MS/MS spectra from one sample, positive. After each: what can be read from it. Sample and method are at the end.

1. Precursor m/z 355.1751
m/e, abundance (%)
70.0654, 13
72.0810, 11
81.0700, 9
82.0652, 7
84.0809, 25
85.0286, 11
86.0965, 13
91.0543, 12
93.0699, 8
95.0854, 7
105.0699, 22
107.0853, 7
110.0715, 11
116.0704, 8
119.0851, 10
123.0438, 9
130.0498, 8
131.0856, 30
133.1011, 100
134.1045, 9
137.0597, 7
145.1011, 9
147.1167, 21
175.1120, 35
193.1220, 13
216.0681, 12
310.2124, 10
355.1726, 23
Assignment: Losses from the precursor: C6H10O5 to 193.1220, C6H12O6 to 175.1120. Small ions: 147.1167 C11H15+, 145.1011 C11H13+, 133.1011 C10H13+, 131.0856 C10H11+, 130.0498 C5H8NO3+, 119.0851 C9H11+, 116.0704 C5H10NO2+, 107.0853 C8H11+, 105.0699 C8H9+, 95.0854 C7H11+, 93.0699 C7H9+, 91.0543 C7H7+, 86.0965 C5H12N+, 85.0286 C4H5O2+, 84.0809 C5H10N+, 82.0652 C5H8N+, 81.0700 C6H9+, 72.0810 C4H10N+, 70.0654 C4H8N+. Candidate ion formulas, none certain: C19H23N4O3+, score 0.20. RT 2.6 min.

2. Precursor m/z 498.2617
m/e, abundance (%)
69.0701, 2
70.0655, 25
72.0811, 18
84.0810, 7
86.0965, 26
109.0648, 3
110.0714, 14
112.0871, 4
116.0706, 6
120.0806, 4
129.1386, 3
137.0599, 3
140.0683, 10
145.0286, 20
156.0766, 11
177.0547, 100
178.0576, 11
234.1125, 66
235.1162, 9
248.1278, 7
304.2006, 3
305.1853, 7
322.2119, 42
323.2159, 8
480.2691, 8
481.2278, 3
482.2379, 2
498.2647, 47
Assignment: Tentatively COc1cc(C=CC(=O)NCCCCN(CCCN)C(=O)C=Cc2ccc(O)c(OC)c2)ccc1O or a related isomer (C27H35N3O6, [M+H]+). (p = 0.51). RT 2.6 min.
Candidates for C27H35N3O6 [M+H]+, with the chance of each: Di-feruloyl-spermidine, COc1cc(C=CC(=O)NCCCCNCCCNC(=O)C=Cc2ccc(O)c(OC)c2)ccc1O 12%; COc1cc(C=CC(=O)NCCCN(CCCCN)C(=O)C=Cc2ccc(O)c(OC)c2)ccc1O 5%; COc1cc(C=CC(=O)NCCCCN(CCCN)C(=O)C=Cc2ccc(O)c(OC)c2)ccc1O 4%; other 79%
Peak assignments: 70.0655 C4H8N+; 72.0811 C4H10N+; 84.0810 C5H10N+; 86.0965 C5H12N+; 110.0714 C5H8N3+; 116.0706 C5H10NO2+; 145.0286 C9H5O2+; 156.0766 C6H10N3O2+; 177.0547 C10H9O3+; 234.1125 C13H16NO3+; 248.1278 C14H18NO3+; 305.1853 C17H25N2O3+; 322.2119 C17H28N3O3+; 498.2647 C27H36N3O6+ precursor

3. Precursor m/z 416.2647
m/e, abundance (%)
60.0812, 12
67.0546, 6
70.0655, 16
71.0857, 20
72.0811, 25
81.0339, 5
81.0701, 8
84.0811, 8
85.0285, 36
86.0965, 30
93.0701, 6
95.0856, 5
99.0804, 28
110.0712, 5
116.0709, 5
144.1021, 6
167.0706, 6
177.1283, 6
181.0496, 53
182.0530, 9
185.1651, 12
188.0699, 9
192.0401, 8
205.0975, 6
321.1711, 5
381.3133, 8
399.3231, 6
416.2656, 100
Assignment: Small ions: 144.1021 C7H14NO2+, 116.0709 C5H10NO2+, 95.0856 C7H11+, 93.0701 C7H9+, 86.0965 C5H12N+, 85.0285 C4H5O2+, 84.0811 C5H10N+, 81.0701 C6H9+, 81.0339 C5H5O+, 72.0811 C4H10N+, 71.0857 C5H11+, 70.0655 C4H8N+, 67.0546 C5H7+, 60.0812 C3H10N+. RT 2.6 min.

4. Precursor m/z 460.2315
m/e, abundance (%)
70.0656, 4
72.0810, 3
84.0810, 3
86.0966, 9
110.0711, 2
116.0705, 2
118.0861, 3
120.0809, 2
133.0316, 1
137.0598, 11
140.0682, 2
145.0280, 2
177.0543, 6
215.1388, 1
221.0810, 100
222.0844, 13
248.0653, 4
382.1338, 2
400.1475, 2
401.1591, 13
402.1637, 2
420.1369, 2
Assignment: Tentative composition C25H34NO7+. (p = 0.66). RT 2.7 min.
Candidates for C25H34NO7 [M]+, with the chance of each: COc1cc(CC(CO)Oc2ccc(C=CC(=O)OCC[N+](C)(C)C)cc2OC)ccc1O (in silico) 11%; other 89%
Peak assignments: 86.0966 C5H12N+; 137.0598 C8H9O2+; 177.0543 C10H9O3+; 221.0810 C12H13O4+; 401.1591 C22H25O7+

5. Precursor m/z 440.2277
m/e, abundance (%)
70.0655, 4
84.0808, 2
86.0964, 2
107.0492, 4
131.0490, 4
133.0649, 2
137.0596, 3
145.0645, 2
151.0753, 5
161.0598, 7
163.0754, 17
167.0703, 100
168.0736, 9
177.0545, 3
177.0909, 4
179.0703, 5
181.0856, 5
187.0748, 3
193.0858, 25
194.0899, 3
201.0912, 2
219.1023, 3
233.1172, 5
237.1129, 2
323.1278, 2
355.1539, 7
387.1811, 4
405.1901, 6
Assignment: [M+NH4]+ of C22H30O8; best candidate, uncertain: 5,5'-Dimethoxysecoisolariciresinol, COc1cc(CC(CO)C(CO)Cc2cc(OC)c(O)c(OC)c2)cc(OC)c1O. Likely class: Dibenzylbutane lignans. (p = 0.53). RT 2.7 min.
Candidates for C22H30O8 [M+NH4]+, with the chance of each: 5,5'-Dimethoxysecoisolariciresinol, COc1cc(CC(CO)C(CO)Cc2cc(OC)c(O)c(OC)c2)cc(OC)c1O 53%; other 47%
Peak assignments: 151.0753 C9H11O2+; 161.0598 C10H9O2+; 163.0754 C10H11O2+; 167.0703 C9H11O3+; 179.0703 C10H11O3+; 181.0856 C10H13O3+; 193.0858 C11H13O3+; 233.1172 C14H17O3+; 355.1539 C21H23O5+; 405.1901 C22H29O7+

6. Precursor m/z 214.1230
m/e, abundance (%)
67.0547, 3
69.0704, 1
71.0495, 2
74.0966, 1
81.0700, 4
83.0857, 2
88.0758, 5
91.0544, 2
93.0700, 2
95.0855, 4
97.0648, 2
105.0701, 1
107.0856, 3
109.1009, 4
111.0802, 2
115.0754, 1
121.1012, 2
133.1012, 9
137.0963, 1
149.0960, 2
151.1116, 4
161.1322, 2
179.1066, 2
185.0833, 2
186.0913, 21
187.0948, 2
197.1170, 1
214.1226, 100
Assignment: Tentative composition C14H16NO+. (p = 0.66). RT 2.7 min.
Peak assignments: 67.0547 C5H7+; 71.0495 C4H7O+; 81.0700 C6H9+; 83.0857 C6H11+; 88.0758 C4H10NO+; 91.0544 C7H7+; 93.0700 C7H9+; 95.0855 C7H11+; 97.0648 C6H9O+; 107.0856 C8H11+; 109.1009 C8H13+; 111.0802 C7H11O+; 121.1012 C9H13+; 133.1012 C10H13+; 137.0963 C9H13O+; 149.0960 C10H13O+; 185.0833 C12H11NO+•; 186.0913 C12H12NO+; 214.1226 C14H16NO+ precursor

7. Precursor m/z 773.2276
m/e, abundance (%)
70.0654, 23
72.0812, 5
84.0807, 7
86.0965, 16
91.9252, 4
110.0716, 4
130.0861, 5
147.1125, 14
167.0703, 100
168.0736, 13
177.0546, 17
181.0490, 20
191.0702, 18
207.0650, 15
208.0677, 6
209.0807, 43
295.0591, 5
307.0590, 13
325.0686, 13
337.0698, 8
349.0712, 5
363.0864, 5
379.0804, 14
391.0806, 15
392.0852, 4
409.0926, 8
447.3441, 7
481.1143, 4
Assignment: Small ions: 147.1125 C6H15N2O2+, 86.0965 C5H12N+, 84.0807 C5H10N+, 70.0654 C4H8N+. RT 2.7 min.

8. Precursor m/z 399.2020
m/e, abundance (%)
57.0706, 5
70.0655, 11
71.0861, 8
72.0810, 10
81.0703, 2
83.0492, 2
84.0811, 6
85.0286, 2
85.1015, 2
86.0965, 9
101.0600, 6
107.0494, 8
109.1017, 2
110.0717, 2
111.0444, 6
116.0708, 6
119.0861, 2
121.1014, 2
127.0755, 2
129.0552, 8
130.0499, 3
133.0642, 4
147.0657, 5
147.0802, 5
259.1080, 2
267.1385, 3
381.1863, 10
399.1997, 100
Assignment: Small ions: 130.0499 C5H8NO3+, 129.0552 C6H9O3+, 127.0755 C7H11O2+, 121.1014 C9H13+, 119.0861 C9H11+, 116.0708 C5H10NO2+, 111.0444 C6H7O2+, 109.1017 C8H13+, 107.0494 C7H7O+, 101.0600 C5H9O2+, 86.0965 C5H12N+, 85.1015 C6H13+, 85.0286 C4H5O2+, 84.0811 C5H10N+, 81.0703 C6H9+, 72.0810 C4H10N+, 71.0861 C5H11+, 70.0655 C4H8N+, 57.0706 C4H9+. RT 2.7 min.

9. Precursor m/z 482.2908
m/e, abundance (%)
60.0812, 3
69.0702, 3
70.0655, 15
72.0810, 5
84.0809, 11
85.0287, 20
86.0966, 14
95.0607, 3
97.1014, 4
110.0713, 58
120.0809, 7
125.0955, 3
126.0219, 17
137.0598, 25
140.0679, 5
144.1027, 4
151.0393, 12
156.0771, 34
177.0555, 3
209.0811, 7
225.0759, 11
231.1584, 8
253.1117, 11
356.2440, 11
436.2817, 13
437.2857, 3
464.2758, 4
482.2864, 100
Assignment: Small ions: 144.1027 C7H14NO2+, 120.0809 C8H10N+, 97.1014 C7H13+, 95.0607 C5H7N2+, 86.0966 C5H12N+, 85.0287 C4H5O2+, 84.0809 C5H10N+, 72.0810 C4H10N+, 70.0655 C4H8N+, 69.0702 C5H9+, 60.0812 C3H10N+. RT 2.8 min.

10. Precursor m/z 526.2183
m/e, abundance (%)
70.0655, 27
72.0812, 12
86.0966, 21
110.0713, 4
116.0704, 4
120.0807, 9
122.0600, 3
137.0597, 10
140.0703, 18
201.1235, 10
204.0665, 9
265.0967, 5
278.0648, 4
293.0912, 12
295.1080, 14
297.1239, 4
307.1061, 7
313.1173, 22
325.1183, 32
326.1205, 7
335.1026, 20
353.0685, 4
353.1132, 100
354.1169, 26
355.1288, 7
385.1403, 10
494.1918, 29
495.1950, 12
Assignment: Tentative composition C27H32N3O8+. (p = 0.53). RT 2.8 min.
Peak assignments: 70.0655 C4H8N+; 72.0812 C4H10N+; 86.0966 C5H12N+; 110.0713 C5H8N3+; 116.0704 C5H10NO2+; 120.0807 C8H10N+; 137.0597 C8H9O2+; 140.0703 C7H10NO2+; 201.1235 C9H17N2O3+; 204.0665 C11H10NO3+; 265.0967 C16H13N2O2+; 293.0912 C17H13N2O3+; 295.1080 C17H15N2O3+; 307.1061 C18H15N2O3+; 313.1173 C17H17N2O4+; 325.1183 C18H17N2O4+; 335.1026 C19H15N2O4+; 353.1132 C19H17N2O5+; 355.1288 C19H19N2O5+; 385.1403 C20H21N2O6+; 494.1918 C26H28N3O7+

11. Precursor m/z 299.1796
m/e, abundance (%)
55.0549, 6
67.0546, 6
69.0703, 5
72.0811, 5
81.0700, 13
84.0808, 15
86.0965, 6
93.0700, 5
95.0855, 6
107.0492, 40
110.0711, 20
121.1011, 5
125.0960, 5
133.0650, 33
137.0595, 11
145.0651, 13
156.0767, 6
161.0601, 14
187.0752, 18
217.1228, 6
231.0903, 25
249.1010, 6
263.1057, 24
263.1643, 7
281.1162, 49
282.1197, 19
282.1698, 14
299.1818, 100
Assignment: Small ions: 121.1011 C9H13+, 107.0492 C7H7O+, 95.0855 C7H11+, 93.0700 C7H9+, 86.0965 C5H12N+, 84.0808 C5H10N+, 81.0700 C6H9+, 72.0811 C4H10N+, 69.0703 C5H9+, 67.0546 C5H7+, 55.0549 C4H7+. RT 2.8 min.

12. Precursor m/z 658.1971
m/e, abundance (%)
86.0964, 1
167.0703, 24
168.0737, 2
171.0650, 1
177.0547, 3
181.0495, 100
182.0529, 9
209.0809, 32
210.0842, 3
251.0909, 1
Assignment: Tentative composition C28H36NO17+. (p = 0.74). RT 2.8 min.
Peak assignments: 167.0703 C9H11O3+; 181.0495 C9H9O4+; 209.0809 C11H13O4+

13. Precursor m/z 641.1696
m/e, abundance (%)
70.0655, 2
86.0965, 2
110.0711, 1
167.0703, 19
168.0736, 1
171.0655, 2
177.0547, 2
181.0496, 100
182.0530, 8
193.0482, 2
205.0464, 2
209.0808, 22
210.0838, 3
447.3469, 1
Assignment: Tentative composition C28H33O17+. (p = 0.67). RT 2.8 min.
Peak assignments: 167.0703 C9H11O3+; 181.0496 C9H9O4+; 209.0808 C11H13O4+

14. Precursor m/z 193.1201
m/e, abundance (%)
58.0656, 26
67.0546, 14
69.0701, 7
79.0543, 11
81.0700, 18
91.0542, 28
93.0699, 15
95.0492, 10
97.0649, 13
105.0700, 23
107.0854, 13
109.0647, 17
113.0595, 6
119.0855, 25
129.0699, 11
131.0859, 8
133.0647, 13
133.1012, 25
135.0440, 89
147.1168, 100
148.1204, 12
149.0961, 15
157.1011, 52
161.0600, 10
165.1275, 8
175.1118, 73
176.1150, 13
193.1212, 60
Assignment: Small ions: 149.0961 C10H13O+, 119.0855 C9H11+, 97.0649 C6H9O+, 81.0700 C6H9+, 69.0701 C5H9+, 67.0546 C5H7+, 58.0656 C3H8N+. RT 2.8 min.

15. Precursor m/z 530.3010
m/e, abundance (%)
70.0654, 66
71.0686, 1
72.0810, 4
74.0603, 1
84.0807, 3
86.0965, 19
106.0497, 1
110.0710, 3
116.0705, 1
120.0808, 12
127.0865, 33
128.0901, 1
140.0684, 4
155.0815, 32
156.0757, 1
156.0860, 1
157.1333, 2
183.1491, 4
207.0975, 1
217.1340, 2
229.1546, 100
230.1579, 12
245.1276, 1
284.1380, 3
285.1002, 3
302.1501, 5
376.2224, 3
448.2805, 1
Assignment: Small ions: 120.0808 C8H10N+, 86.0965 C5H12N+, 70.0654 C4H8N+. RT 2.8 min.

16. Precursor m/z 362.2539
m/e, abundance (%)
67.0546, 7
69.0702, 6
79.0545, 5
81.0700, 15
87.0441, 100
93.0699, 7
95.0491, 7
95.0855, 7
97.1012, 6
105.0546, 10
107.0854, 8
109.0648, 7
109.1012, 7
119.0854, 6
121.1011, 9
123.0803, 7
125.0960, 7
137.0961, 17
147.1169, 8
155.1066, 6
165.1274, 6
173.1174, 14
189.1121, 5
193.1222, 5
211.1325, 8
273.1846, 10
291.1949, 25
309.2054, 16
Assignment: Tentatively delta14-9-PhytoF, CCC(O)C=CC(O)C1CC(O)C(CCCCCCCC(=O)O)O1 or a related isomer (C18H32O6, [M+NH4]+). (p = 0.58). RT 2.9 min.
Candidates for C18H32O6 [M+NH4]+, with the chance of each: delta14-10-PhytoF, CCC(O)C=CC1OC(C(O)CCCCCCCC(=O)O)CC1O 13%; delta14-9-PhytoF, CCC(O)C=CC(O)C1CC(O)C(CCCCCCCC(=O)O)O1 9%; delta10-13-PhytoF, CCC1OC(C(O)C=CC(O)CCCCCCCC(=O)O)CC1O 4%; FA 18:2+4O, CCC(O)C1CC(O)C(C=CC(O)CCCCCCCC(=O)O)O1 4%; other 70%
Peak assignments: 67.0546 C5H7+; 69.0702 C5H9+; 79.0545 C6H7+; 81.0700 C6H9+; 87.0441 C4H7O2+; 93.0699 C7H9+; 95.0491 C6H7O+; 95.0855 C7H11+; 97.1012 C7H13+; 105.0546 C4H9O3+; 107.0854 C8H11+; 109.0648 C7H9O+; 109.1012 C8H13+; 119.0854 C9H11+; 121.1011 C9H13+; 123.0803 C8H11O+; 125.0960 C8H13O+; 137.0961 C9H13O+; 147.1169 C11H15+; 155.1066 C9H15O2+; 165.1274 C11H17O+; 173.1174 C9H17O3+; 189.1121 C9H17O4+; 193.1222 C12H17O2+; 273.1846 C18H25O2+; 291.1949 C18H27O3+; 309.2054 C18H29O4+

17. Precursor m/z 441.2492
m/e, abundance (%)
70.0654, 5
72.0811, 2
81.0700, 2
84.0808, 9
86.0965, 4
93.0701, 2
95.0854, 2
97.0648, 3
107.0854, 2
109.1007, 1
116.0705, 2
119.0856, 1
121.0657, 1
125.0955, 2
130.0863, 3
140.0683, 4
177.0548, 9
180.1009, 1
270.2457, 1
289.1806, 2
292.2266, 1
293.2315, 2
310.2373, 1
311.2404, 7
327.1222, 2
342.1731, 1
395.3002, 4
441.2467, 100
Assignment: Tentative composition C24H33N4O4+. A better scan would help confirm this. (p = 0.69). RT 2.9 min.
Peak assignments: 70.0654 C4H8N+; 72.0811 C4H10N+; 81.0700 C6H9+; 84.0808 C5H10N+; 86.0965 C5H12N+; 93.0701 C7H9+; 95.0854 C7H11+; 97.0648 C6H9O+; 107.0854 C8H11+; 109.1007 C8H13+; 116.0705 C5H10NO2+; 119.0856 C9H11+; 125.0955 C8H13O+; 130.0863 C6H12NO2+; 140.0683 C5H8N4O+•; 177.0548 C10H9O3+; 180.1009 C10H14NO2+; 289.1806 C18H25O3+; 292.2266 C18H30NO2+; 327.1222 C17H17N3O4+•; 342.1731 C23H22N2O+•; 441.2467 C24H33N4O4+ precursor

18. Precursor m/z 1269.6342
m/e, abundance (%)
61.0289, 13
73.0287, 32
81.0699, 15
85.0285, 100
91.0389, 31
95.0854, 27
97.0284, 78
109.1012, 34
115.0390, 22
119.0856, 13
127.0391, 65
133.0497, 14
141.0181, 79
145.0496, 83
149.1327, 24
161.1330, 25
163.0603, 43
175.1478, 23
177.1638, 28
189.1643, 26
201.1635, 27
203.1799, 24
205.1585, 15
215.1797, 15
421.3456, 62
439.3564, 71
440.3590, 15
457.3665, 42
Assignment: Small ions: 161.1330 C12H17+, 149.1327 C11H17+, 127.0391 C6H7O3+, 119.0856 C9H11+, 115.0390 C5H7O3+, 109.1012 C8H13+, 95.0854 C7H11+, 91.0389 C3H7O3+, 85.0285 C4H5O2+, 81.0699 C6H9+, 73.0287 C3H5O2+, 61.0289 C2H5O2+. RT 2.9 min.

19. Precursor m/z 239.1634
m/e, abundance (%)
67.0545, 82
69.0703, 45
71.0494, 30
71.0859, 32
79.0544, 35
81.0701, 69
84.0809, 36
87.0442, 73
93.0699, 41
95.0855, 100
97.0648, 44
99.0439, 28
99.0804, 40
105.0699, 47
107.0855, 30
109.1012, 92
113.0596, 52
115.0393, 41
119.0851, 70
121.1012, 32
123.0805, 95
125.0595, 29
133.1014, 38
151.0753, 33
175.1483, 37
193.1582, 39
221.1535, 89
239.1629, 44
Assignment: Losses from the precursor: H2O to 221.1535, CH2O2 to 193.1582, CH2O2 + H2O to 175.1483. Small ions: 133.1014 C10H13+, 123.0805 C8H11O+, 121.1012 C9H13+, 119.0851 C9H11+, 115.0393 C5H7O3+, 109.1012 C8H13+, 107.0855 C8H11+, 105.0699 C8H9+, 95.0855 C7H11+, 93.0699 C7H9+, 87.0442 C4H7O2+, 81.0701 C6H9+, 79.0544 C6H7+, 71.0859 C5H11+, 71.0494 C4H7O+, 69.0703 C5H9+, 67.0545 C5H7+. RT 2.9 min.

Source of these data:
Species: Mus musculus
Acquired on: Q Exactive
Study design: Male C57BL/6N mice were exposed to five days of sleep disruption followed by recovery sleep, and fecal metabolomes were compared with control mice at baseline and at days 2 and 4 of recovery. The study asks whether sleep disruption changes the fecal metabolome and microbiome.
Sample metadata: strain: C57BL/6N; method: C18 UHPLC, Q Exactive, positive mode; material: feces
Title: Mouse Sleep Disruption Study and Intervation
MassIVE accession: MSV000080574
